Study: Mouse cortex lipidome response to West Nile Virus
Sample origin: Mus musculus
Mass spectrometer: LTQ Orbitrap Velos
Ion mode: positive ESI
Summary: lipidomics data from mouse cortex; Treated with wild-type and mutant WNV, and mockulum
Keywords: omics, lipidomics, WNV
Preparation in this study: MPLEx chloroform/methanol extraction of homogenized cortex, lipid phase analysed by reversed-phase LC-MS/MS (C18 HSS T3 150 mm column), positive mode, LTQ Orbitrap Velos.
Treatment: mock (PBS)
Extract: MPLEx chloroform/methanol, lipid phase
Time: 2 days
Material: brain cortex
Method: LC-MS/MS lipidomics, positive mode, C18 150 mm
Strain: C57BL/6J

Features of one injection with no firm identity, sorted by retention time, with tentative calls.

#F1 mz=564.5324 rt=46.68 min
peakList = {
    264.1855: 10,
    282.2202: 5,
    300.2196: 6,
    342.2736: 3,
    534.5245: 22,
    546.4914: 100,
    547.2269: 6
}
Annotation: The ion is C36H70NO3+. This scan alone may not settle the call. Some main peaks are unassigned, so the spectrum may be mixed.

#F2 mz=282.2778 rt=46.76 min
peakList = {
    95.0854: (11, "C7H11+"),
    97.1010: (17, "C7H13+"),
    100.0755: (7, "C5H10NO+"),
    109.1010: (9, "C8H13+"),
    111.0803: (5, "C7H11O+"),
    111.1167: (11, "C8H15+"),
    114.0911: (12, "C6H12NO+"),
    121.1009: (9, "C9H13+"),
    123.1166: (5, "C9H15+"),
    128.1067: (10, "C7H14NO+"),
    135.1166: (13, "C10H15+"),
    142.1223: (7, "C8H16NO+"),
    149.1322: (12, "C11H17+"),
    163.1478: 8,
    177.1634: 6,
    247.2415: (37, "C18H31+ (loss of H2O + NH3)"),
    265.2520: (32, "C18H33O+ (loss of NH3)"),
    282.2786: (100, "C18H36NO+ (precursor)")
}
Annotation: Tentatively the lipid FA 18:1 amide (C18H35NO, [M+H]+).

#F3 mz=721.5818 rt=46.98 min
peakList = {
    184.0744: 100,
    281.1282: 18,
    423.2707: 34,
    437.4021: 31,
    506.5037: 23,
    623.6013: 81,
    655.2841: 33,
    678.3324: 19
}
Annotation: Tentative composition C39H82N2O7P+.

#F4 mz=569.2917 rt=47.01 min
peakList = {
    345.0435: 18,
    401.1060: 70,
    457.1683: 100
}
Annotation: Ranked ion formulas (unconfirmed): C29H45O11+ (100% of fragment height). If right, neutral C29H44O11, [M+H]+. If C29H45O11+: peaks explained: 457.1683 C21H29O11+, 401.1060 C17H21O11+, 345.0435 C13H13O11+. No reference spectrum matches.

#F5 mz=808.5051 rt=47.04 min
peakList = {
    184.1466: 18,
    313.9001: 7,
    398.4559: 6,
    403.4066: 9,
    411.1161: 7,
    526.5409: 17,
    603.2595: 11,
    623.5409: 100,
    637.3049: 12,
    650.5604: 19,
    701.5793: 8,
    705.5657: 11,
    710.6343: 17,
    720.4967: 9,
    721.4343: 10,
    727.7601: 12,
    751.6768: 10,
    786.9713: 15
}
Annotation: Tentative composition C44H75NO10P+. This scan alone may not settle the call.

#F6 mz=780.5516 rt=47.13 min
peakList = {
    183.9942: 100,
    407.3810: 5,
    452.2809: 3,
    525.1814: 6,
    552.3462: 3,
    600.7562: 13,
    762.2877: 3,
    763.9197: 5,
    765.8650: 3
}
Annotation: Tentatively the lipid PC 36:5 (C44H78NO8P, [M+H]+).

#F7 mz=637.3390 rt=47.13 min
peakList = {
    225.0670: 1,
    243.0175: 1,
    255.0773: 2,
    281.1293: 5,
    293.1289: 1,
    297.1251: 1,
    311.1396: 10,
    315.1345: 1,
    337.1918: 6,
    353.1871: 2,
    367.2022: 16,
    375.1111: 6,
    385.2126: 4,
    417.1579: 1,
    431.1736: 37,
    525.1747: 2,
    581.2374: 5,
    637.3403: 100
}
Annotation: Ranked ion formulas (unconfirmed): C34H55O7P2+ (88% of fragment height). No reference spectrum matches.

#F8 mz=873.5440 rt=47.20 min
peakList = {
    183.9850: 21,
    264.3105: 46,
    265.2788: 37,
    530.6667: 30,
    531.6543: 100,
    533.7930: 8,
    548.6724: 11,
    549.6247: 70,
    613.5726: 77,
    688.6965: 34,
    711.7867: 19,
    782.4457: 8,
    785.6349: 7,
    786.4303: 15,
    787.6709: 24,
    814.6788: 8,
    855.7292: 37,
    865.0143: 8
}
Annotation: Tentative composition C46H82O13P+. This scan alone may not settle the call. Some main peaks are unassigned, so the spectrum may be mixed.

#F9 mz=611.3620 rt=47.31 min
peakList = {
    443.1755: (14, "C28H28O3P+"),
    499.2377: (100, "C32H36O3P+"),
    555.3007: (19, "C36H44O3P+ (loss of C4H8)")
}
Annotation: Tentative composition C40H52O3P+. Class: Benzene and substituted derivatives.
Candidates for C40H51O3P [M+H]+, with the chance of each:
  CC(C)(C)c1ccc(OP(Oc2ccc(-c3ccccc3)cc2)Oc2ccc(C(C)(C)C)cc2C(C)(C)C)c(C(C)(C)C)c1 (in silico): 0.10
  something else: 0.90

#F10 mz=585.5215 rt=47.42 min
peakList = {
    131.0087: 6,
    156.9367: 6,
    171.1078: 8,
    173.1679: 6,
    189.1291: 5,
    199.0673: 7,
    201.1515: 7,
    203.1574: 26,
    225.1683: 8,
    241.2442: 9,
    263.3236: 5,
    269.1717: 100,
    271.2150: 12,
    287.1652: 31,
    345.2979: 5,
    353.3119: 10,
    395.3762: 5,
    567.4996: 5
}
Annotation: Tentative composition C39H69O3+. This scan alone may not settle the call. Some main peaks are unassigned, so the spectrum may be mixed.

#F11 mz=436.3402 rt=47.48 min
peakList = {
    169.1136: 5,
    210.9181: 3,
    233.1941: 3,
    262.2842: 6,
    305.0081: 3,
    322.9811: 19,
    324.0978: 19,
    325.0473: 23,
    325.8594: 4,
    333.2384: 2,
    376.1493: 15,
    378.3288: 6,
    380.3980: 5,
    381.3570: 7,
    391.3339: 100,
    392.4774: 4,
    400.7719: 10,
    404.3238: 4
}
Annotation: Tentative composition C26H46NO4+. This scan alone may not settle the call. Some main peaks are unassigned, so the spectrum may be mixed.

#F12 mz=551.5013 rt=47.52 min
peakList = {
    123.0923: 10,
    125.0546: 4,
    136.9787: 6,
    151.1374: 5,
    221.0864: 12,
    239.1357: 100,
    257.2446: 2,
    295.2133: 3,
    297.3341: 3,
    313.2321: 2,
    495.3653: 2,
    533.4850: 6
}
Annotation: The ion is C35H67O4+. This scan alone may not settle the call.

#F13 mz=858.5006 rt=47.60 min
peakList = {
    91.0541: 2,
    120.9658: 26,
    131.0851: 2,
    145.9972: 2,
    164.0079: (36, "C2H8NNaO4P+"),
    184.0729: 3,
    207.9975: (4, "C3H8NNaO6P+"),
    487.2204: (10, "C25H37NaO6P+"),
    505.2317: 2,
    695.5024: 15,
    717.4832: (100, "C47H66NaO4+"),
    735.4942: 4,
    815.4594: 3
}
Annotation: Likely the lipid PE 44:12 (C49H74NO8P, [M+Na]+).

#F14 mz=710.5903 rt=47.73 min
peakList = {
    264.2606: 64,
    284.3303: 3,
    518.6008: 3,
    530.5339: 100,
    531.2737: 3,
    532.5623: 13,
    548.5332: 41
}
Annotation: Tentative composition C42H80NO7+. This scan alone may not settle the call.

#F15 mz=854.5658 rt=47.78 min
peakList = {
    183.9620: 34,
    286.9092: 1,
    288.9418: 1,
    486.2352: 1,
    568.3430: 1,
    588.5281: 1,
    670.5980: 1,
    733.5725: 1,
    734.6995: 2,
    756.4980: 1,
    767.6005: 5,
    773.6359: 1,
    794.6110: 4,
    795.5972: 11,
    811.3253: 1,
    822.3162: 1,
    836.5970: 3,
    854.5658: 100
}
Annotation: Tentative composition C50H81NO8P+. This scan alone may not settle the call.
